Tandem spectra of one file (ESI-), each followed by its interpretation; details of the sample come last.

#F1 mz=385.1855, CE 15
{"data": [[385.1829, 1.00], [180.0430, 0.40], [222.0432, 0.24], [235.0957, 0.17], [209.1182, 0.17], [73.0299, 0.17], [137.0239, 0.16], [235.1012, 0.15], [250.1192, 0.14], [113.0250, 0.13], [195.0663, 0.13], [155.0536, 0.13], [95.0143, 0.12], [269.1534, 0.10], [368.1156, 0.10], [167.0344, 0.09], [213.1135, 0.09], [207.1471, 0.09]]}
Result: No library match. Formula: undetermined. tR 4.4 min.

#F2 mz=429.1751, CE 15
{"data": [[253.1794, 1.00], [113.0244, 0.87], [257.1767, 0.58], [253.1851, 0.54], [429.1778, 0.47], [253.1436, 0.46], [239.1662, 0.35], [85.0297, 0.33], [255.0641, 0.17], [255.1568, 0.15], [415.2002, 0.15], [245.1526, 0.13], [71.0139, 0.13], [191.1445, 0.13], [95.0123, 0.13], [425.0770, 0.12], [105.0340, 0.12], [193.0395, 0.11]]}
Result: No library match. Formula: undetermined. Losses from the precursor: C6H8O6 to 253.1436. tR 6.6 min.

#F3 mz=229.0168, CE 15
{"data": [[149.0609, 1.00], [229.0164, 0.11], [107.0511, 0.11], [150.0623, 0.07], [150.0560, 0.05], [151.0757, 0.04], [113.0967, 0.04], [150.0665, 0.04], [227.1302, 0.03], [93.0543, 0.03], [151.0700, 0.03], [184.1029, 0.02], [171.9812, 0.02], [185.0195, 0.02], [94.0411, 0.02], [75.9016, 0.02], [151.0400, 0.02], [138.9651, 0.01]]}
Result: C9H9O5S-; most likely C9H10O5S as [M-H]-. No structure assigned. A better scan would help confirm this. Estimated probability 0.76. tR 3.3 min.
Peak formulas, by exact mass: m/z 229.0164 C9H9O5S- (precursor) | m/z 149.0609 C9H9O2- loss of SO3 | m/z 107.0511 C7H7O-

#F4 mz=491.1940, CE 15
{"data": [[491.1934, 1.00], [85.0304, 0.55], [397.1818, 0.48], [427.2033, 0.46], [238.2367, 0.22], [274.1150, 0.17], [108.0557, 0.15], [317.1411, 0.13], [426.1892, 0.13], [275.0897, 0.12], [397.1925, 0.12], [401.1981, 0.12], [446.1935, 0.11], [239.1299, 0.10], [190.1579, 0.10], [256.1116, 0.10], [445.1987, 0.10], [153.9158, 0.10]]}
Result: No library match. Formula: undetermined. tR 3.8 min.

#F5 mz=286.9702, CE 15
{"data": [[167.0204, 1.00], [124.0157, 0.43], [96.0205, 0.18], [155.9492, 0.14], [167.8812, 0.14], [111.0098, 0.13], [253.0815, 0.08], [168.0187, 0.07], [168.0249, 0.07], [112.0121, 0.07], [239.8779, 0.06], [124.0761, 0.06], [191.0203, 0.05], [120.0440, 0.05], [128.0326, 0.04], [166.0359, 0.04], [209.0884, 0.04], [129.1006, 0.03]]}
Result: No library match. Formula candidates: C6H9O9P2- (50% of fragment height). tR 0.9 min.

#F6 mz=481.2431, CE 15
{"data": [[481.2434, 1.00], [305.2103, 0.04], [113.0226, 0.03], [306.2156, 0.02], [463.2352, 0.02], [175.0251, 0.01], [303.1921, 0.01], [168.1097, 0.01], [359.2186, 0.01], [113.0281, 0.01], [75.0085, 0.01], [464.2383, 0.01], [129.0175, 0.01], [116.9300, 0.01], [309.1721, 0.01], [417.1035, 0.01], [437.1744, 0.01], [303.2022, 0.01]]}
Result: Best ion formula, uncertain: C25H37O9-. tR 6.5 min.

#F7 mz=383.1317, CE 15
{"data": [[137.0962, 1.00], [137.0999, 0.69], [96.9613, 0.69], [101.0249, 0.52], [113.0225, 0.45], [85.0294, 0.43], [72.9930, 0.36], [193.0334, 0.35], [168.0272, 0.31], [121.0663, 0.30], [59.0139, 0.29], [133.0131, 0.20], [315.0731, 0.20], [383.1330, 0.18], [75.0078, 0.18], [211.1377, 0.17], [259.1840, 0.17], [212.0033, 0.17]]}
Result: C16H24NaO9-; most likely C16H26O9 as [M+Na-2H]-. No structure assigned. Another ion of the same compound would help confirm this. Estimated probability 0.73. The spectrum may be mixed. tR 3.8 min.
Peak formulas, by exact mass: m/z 383.1330 C16H24NaO9- (precursor) | m/z 193.0334 C4H10NaO7- | m/z 121.0663 C8H9O- | m/z 113.0225 C3H6NaO3- | m/z 101.0249 C4H5O3- | m/z 85.0294 C4H5O2- | m/z 75.0078 C2H3O3- | m/z 72.9930 C2HO3- | m/z 59.0139 C2H3O2-

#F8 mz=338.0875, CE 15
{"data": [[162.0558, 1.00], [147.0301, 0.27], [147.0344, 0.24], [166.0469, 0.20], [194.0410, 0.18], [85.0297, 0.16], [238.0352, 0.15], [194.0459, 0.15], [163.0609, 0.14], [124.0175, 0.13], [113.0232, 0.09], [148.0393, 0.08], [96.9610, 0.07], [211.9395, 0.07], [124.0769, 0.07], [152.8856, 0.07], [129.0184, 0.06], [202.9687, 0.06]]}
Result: Best ion formula, uncertain: C15H16NO8-. Estimated probability 0.81. tR 1.2 min.
Peak formulas, by exact mass: m/z 238.0352 C10H8NO6- | m/z 194.0459 C9H8NO4- | m/z 162.0558 C9H8NO2- | m/z 147.0301 C5H7O5- | m/z 129.0184 C5H5O4- | m/z 124.0769 C7H10NO- | m/z 113.0232 C5H5O3- | m/z 85.0297 C4H5O2-

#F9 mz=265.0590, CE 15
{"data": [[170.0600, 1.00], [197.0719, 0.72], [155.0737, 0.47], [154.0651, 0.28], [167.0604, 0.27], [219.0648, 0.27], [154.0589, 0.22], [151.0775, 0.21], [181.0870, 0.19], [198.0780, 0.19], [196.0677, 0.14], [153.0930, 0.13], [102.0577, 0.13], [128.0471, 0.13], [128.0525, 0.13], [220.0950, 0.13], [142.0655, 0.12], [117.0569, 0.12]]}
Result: The ion is C13H10N2NaO3-. Another ion of the same compound would help confirm this. tR 3.7 min.

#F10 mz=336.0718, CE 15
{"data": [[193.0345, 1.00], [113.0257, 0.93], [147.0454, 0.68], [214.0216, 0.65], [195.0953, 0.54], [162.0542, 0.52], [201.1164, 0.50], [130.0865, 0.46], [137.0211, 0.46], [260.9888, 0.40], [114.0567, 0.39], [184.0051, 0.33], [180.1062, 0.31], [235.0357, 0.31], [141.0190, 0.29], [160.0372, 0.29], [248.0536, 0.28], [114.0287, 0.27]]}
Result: Best ion formula, uncertain: C15H14NO8-. tR 2.7 min.

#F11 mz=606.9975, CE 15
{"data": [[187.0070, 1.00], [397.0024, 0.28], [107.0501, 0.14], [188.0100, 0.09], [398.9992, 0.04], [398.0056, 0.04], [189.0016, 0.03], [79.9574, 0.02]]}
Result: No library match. Formula candidates: C13H21O23P2- (100% of fragment height). tR 2.8 min.

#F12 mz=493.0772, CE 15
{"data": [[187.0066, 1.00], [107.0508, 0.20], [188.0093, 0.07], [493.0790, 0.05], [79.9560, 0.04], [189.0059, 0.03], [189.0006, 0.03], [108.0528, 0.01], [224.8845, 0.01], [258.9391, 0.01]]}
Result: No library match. Formula candidates: C17H21N2O13S- (88% of fragment height). tR 2.9 min.

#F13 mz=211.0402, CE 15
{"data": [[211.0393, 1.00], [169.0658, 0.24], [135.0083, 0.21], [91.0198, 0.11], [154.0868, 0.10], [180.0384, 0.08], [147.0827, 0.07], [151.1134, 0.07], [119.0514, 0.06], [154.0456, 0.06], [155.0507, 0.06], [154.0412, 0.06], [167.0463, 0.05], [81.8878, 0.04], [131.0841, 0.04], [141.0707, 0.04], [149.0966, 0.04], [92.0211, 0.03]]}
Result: C13H7O3-; most likely C13H8O3 as [M-H]-. No structure assigned. tR 6.2 min.

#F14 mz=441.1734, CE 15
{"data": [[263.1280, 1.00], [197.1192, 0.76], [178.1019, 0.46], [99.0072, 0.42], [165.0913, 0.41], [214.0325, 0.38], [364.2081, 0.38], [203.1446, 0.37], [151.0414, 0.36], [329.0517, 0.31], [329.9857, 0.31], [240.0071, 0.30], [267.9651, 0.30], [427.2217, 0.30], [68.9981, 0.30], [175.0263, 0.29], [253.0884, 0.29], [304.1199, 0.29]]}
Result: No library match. Formula: undetermined. tR 3.4 min.

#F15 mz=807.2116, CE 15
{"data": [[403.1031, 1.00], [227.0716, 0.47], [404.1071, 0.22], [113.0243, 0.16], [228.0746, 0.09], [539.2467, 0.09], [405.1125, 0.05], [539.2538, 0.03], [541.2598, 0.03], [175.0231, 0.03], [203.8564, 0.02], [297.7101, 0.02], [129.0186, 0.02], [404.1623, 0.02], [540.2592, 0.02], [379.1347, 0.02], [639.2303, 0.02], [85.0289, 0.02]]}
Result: Best ion formula, uncertain: C40H39O18-. Another ion of the same compound would help confirm this. Estimated probability 0.60. tR 6.2 min.
Peak formulas, by exact mass: m/z 539.2467 C34H35O6- | m/z 403.1031 C20H19O9- | m/z 227.0716 C14H11O3- | m/z 113.0243 C5H5O3-

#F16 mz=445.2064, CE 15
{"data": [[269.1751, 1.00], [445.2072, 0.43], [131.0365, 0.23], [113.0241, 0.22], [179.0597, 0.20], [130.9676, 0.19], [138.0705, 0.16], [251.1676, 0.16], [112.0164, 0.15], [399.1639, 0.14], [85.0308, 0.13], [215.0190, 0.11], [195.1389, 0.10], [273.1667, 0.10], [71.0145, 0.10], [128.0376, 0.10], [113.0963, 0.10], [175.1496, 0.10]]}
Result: Best ion formula, uncertain: C21H33O10-. Estimated probability 0.75. tR 3.9 min.
Peak formulas, by exact mass: m/z 445.2072 C21H33O10- (precursor) | m/z 399.1639 C19H27O9- loss of C2H6O | m/z 269.1751 C15H25O4- | m/z 251.1676 C15H23O3- | m/z 215.0190 C8H7O7- | m/z 195.1389 C12H19O2- | m/z 175.1496 C13H19- | m/z 131.0365 C5H7O4- | m/z 113.0963 C7H13O- | m/z 113.0241 C5H5O3- | m/z 85.0308 C4H5O2- | m/z 71.0145 C3H3O2-

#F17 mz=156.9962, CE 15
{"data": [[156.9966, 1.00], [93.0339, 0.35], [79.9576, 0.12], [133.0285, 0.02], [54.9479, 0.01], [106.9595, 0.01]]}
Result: Tentatively Benzenesulfonic acid, O=S(=O)(O)c1ccccc1 (C6H6O3S, [M-H]-). Estimated probability 0.70. tR 1.8 min.
Peak formulas, by exact mass: m/z 156.9966 C6H5O3S- (precursor) | m/z 93.0339 C6H5O- loss of O2S
Ranked candidates for C6H6O3S [M-H]-: Benzenesulfonic acid, O=S(=O)(O)c1ccccc1, p=0.70 | other, p=0.30

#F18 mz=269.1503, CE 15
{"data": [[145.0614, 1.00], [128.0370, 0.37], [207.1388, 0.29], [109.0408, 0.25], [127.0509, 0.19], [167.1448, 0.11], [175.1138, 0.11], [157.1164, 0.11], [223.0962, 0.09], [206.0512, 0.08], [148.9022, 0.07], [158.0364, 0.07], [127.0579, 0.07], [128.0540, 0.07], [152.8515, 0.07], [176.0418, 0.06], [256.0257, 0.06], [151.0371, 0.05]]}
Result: C13H21N2O4-; most likely C13H22N2O4 as [M-H]-. No structure assigned. A better scan would help confirm this. Estimated probability 0.90. tR 5.9 min.
Peak formulas, by exact mass: m/z 223.0962 C12H15O4- loss of CH6N2 | m/z 175.1138 C12H15O- loss of CH6N2O3 | m/z 167.1448 C11H19O- | m/z 145.0614 C5H9N2O3- | m/z 127.0509 C5H7N2O2- | m/z 109.0408 C5H5N2O-

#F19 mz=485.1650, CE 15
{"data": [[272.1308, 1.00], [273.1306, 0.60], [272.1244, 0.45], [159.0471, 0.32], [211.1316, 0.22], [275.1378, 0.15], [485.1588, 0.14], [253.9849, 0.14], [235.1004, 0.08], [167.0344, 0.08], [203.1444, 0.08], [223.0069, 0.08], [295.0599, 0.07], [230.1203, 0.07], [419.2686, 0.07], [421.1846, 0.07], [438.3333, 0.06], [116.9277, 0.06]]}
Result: Best ion formula, uncertain: C22H29O12-. Another ion of the same compound would help confirm this. tR 5.4 min.

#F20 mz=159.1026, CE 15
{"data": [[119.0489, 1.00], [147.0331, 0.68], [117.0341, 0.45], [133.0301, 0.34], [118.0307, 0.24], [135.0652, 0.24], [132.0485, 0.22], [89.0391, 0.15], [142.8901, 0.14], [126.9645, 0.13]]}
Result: Best ion formula, uncertain: C8H15O3-. Much of the strong signal is not assigned to this ion. tR 3.1 min.

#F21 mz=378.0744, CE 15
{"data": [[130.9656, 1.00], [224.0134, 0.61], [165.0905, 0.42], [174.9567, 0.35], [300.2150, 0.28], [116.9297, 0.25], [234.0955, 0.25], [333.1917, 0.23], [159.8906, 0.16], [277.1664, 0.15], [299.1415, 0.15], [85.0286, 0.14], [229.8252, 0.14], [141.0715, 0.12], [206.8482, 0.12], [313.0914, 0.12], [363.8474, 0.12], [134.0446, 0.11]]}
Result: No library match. Formula candidates: C17H17FN3O2S2- (57% of fragment height). tR 5.1 min.

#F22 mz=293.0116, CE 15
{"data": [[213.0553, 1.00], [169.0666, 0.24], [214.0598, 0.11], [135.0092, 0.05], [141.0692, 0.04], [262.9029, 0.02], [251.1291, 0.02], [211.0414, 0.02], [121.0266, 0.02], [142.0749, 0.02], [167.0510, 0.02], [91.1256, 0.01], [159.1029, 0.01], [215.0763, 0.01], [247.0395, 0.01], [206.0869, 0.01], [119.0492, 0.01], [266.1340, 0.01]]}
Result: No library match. Formula candidates: C13H9O6S- (52% of fragment height). Losses from the precursor: SO3 to 213.0553. tR 4.2 min.

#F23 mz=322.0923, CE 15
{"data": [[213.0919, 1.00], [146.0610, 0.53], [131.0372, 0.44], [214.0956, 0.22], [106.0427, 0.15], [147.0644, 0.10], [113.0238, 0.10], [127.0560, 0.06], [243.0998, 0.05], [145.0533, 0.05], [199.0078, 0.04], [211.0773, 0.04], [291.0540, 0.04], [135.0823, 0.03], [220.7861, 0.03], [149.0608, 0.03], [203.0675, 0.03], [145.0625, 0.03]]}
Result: C15H16NO7-; most likely C15H17NO7 as [M-H]-. No structure assigned. A better scan would help confirm this. Estimated probability 0.86. tR 3.5 min.
Peak formulas, by exact mass: m/z 213.0919 C14H13O2- | m/z 146.0610 C9H8NO- | m/z 127.0560 C10H7- | m/z 113.0238 C5H5O3-

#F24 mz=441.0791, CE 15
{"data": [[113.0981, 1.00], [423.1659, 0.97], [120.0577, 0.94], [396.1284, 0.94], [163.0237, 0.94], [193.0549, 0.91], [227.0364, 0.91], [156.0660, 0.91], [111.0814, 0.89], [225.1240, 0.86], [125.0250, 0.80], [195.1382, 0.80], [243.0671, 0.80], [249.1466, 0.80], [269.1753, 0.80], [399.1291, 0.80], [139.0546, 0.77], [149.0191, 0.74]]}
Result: Best ion formula, uncertain: C20H18NaO10-. Another ion of the same compound would help confirm this. tR 5.7 min.

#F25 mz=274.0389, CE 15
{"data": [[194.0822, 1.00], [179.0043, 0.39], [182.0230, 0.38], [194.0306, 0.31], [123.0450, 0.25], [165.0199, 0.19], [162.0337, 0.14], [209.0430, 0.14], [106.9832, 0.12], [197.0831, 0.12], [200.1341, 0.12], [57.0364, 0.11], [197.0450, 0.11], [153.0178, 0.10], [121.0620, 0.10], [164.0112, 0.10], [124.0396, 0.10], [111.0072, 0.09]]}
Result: Best ion formula, uncertain: C10H12NO6S-. Estimated probability 0.57. tR 2.1 min.
Peak formulas, by exact mass: m/z 197.0450 C9H9O5- loss of CH3NOS | m/z 194.0822 C10H12NO3- loss of SO3 | m/z 165.0199 C8H5O4- | m/z 124.0396 C6H6NO2- | m/z 123.0450 C7H7O2-

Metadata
Acquired on: Waters SYNAPT G2-S
